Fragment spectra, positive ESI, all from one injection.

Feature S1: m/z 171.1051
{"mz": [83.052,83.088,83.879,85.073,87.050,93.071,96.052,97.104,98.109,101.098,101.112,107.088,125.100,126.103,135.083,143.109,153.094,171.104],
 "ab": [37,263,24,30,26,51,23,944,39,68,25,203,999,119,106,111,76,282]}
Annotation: Losses from the precursor: 2 H2O to 135.083, CH2O2 to 125.100, CH2O2 + H2O to 107.088, C2H2O3 to 97.104. Small ions: 101.098 C6H13O+, 97.104 C7H13+. Eluted at 3.1 min.

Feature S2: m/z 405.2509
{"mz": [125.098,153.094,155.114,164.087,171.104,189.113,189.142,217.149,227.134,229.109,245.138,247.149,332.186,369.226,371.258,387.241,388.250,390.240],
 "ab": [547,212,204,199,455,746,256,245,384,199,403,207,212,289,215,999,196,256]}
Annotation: Losses from the precursor: H2O to 387.241. Small ions: 125.098 C8H13O+. Eluted at 4.5 min.

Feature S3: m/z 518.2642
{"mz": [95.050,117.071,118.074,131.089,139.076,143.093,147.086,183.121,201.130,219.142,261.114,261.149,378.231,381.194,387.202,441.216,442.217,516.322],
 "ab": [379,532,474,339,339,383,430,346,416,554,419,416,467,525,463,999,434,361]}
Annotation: Small ions: 117.071 C9H9+. Eluted at 4.5 min.

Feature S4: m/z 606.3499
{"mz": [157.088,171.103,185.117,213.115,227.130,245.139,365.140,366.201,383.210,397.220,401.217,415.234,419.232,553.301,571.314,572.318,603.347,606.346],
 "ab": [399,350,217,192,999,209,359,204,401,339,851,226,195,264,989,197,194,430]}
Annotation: Tentative composition C29H52NO12+. Eluted at 5.1 min.
Annotated peaks: 157.088 C8H13O3+; 171.103 C9H15O3+; 213.115 C11H17O4+; 227.130 C12H19O4+; 245.139 C12H21O5+; 383.210 C20H31O7+; 401.217 C20H33O8+; 415.234 C21H35O8+; 419.232 C20H35O9+; 553.301 C29H45O10+ (loss of 2 H2O + NH3); 571.314 C29H47O11+ (loss of H2O + NH3)

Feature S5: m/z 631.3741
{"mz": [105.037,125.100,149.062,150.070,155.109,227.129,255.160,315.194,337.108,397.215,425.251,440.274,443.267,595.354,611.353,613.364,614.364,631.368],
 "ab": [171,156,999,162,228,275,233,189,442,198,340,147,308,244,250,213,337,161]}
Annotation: Losses from the precursor: H2O to 613.364, 2 H2O to 595.354. Small ions: 155.109 C9H15O2+. Formula candidates: C38H51N2O6+ (score 0.14, explains 86%); C33H51N4O8+ (score 0.09, explains 86%). Eluted at 5.7 min.

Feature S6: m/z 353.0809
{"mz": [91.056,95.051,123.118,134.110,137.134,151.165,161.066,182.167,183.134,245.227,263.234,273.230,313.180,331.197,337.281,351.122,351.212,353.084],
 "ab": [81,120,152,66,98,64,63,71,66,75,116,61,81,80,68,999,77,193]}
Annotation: Small ions: 137.134 C10H17+, 123.118 C9H15+, 95.051 C6H7O+, 91.056 C7H7+. Eluted at 5.7 min.

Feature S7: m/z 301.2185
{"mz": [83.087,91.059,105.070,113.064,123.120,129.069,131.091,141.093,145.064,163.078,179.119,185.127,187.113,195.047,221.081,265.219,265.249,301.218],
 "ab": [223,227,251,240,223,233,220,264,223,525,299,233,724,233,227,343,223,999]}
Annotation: Tentative composition C20H29O2+. Some main peaks are unassigned, so the spectrum may be mixed. Eluted at 5.8 min.

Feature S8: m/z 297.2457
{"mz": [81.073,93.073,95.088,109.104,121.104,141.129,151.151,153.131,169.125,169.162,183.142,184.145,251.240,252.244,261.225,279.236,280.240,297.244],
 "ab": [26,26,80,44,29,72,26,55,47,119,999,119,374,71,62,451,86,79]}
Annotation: Likely formula C18H32O3 ([M+H]+, ion C18H33O3+). Some main peaks are unassigned, so the spectrum may be mixed. Eluted at 6.4 min.

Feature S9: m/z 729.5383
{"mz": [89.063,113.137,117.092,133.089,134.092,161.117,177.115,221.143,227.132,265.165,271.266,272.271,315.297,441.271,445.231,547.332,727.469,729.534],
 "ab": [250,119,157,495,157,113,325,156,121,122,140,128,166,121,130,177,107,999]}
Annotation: Tentative composition C37H77O13+. A better scan would help confirm this. Eluted at 6.8 min.

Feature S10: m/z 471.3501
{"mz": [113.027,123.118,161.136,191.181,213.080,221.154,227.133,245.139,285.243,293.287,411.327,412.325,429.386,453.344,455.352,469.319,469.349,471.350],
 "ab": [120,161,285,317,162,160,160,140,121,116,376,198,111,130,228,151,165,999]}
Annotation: Tentative composition C30H47O4+. Eluted at 7.3 min.

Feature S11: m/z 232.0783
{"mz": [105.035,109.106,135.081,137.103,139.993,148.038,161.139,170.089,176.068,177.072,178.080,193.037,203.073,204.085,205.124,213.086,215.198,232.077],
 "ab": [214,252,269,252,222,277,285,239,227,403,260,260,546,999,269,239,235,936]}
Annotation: Tentative composition C16H10NO+. Another ion of the same compound would help confirm this. Eluted at 7.3 min.

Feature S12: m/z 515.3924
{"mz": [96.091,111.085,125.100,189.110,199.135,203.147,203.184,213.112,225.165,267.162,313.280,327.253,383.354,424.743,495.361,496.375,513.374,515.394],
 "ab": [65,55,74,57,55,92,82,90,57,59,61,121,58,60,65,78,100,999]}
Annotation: Tentative composition C27H56NaO7+. Another ion of the same compound would help confirm this. Eluted at 7.7 min.

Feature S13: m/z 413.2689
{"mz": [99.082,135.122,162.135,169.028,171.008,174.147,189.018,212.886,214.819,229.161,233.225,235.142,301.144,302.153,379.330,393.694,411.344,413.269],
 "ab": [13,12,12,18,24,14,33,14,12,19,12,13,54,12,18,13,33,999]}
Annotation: Tentative composition C24H38NaO4+. Eluted at 8.4 min.

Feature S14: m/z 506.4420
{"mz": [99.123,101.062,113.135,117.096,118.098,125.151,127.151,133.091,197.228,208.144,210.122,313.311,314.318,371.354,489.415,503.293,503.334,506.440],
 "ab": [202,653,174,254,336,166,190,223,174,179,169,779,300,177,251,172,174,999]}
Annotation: Losses from the precursor: NH3 to 489.415. Small ions: 118.098 C4H12N3O+, 113.135 C8H17+. Eluted at 9.1 min.

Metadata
Organism: Homo sapiens
Acquired on: maXis
Preparation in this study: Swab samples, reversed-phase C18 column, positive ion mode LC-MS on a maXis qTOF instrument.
Method: C18 column, positive mode, maXis
Material: skin swab, hand
Project: Surferbiome Morocco
MassIVE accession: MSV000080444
